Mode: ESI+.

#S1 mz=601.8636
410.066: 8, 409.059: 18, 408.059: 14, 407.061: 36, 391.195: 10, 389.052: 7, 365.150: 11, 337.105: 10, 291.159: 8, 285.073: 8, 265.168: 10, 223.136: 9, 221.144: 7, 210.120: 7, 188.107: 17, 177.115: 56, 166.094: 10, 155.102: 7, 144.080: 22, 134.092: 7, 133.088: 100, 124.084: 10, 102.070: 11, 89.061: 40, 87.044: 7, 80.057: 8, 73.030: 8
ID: Low-mass fragments fit 89.061 C4H9O2+, 87.044 C4H7O2+. RT 4.1 min.

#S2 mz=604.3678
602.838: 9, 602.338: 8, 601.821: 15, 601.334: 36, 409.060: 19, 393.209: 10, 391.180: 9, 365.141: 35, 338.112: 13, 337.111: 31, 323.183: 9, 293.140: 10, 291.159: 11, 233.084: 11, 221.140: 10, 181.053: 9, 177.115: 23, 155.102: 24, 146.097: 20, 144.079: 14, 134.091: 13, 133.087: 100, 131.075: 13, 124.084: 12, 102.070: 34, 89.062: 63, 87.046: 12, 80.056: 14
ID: Low-mass fragments fit 89.062 C4H9O2+, 87.046 C4H7O2+. RT 4.1 min.

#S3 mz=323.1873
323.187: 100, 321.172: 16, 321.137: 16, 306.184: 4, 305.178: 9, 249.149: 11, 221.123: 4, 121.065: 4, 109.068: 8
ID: Ion formula C16H28NaO5+; adduct and structure open. This scan alone may not settle the call. RT 4.1 min.

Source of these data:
Species: Homo sapiens
Instrument: maXis
Preparation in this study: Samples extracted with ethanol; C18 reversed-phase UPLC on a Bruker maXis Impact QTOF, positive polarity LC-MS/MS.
Clinical group: healthy late preterm infant
Method: C18 RP-UPLC maXis Impact positive mode
Material: skin swab
